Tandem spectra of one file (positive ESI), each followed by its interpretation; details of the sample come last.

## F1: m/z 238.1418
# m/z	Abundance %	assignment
69.0695	11	C5H9+
71.0462	5
110.0583	100	C6H8NO+
111.0768	12
112.0693	6
125.0637	5
136.0767	9	C8H10NO+
178.1047	5
194.0429	4
238.1421	18	C13H20NO3+ precursor
Annotation?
Best ion formula, uncertain: C13H20NO3+. A better scan would help confirm this. RT = 42 s.
Candidates for C13H19NO3 [M+H]+, with the chance of each: N-[4-(5-hydroxypentoxy)phenyl]acetamide, CC(=O)Nc1ccc(OCCCCCO)cc1 (0.13) | N-[3-(5-hydroxypentoxy)phenyl]acetamide, CC(=O)Nc1cccc(OCCCCCO)c1 (0.04) | not listed (0.83)

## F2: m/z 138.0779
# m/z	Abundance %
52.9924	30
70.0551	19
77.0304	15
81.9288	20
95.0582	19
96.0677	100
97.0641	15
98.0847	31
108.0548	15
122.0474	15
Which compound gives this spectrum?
Neutral losses: C2H2O to 96.0677. Formula: undetermined. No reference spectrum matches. RT = 63 s

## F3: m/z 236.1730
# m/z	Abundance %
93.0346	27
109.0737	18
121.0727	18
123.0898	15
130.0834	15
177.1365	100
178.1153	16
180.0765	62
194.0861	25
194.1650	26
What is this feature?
Formula: undetermined. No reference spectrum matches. RT = 82 s

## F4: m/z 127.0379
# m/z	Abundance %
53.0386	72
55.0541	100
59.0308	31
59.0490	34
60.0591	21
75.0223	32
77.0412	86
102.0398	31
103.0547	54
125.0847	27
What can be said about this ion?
Ion formula C6H7O3+; adduct and structure open. A better scan would help confirm this. Some main peaks are unassigned, so the spectrum may be mixed. RT = 100 s

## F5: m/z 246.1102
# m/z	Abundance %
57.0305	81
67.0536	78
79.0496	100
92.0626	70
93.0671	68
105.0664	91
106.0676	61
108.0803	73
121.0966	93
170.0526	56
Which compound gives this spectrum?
Best ion formula, uncertain: C14H16NO3+. A better scan would help confirm this. Some main peaks are unassigned, so the spectrum may be mixed. RT = 107 s

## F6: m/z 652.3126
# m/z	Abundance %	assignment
155.0725	19
241.1005	24	C19H13+
345.1642	21	C27H21+
363.1736	18
445.1965	24
549.2426	22
550.2480	26	C24H40NO13+
635.2804	85
636.2875	18	C28H46NO15+ (CH4 lost)
652.3149	100	C29H50NO15+ precursor
Identity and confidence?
Best ion formula, uncertain: C29H50NO15+. A better scan would help confirm this. RT = 122 s

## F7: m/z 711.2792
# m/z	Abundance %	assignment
64.9808	21
109.0986	22
281.0959	100
367.1354	61
368.1506	23
387.1540	17
453.1742	64
454.1729	21
539.2258	40
625.2397	40	C28H42NaO14+ (C4H6O2 lost)
Annotation?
Ion formula C32H48NaO16+; adduct and structure open. A better scan would help confirm this. RT = 146 s

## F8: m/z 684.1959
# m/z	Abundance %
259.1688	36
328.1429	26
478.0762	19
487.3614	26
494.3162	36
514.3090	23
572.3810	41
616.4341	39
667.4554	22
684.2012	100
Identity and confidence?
Likely siloxane background ion. A better scan would help confirm this. RT = 184 s

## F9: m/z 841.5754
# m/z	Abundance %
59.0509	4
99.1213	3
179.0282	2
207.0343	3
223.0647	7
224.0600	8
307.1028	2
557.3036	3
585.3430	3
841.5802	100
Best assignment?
Formula: undetermined. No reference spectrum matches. RT = 235 s

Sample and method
Source: Antarctic bacteria
MS platform: Agilent QTOF
Sample metadata: treatment: sodium nitroprusside (SNP); medium: ISP2
Study: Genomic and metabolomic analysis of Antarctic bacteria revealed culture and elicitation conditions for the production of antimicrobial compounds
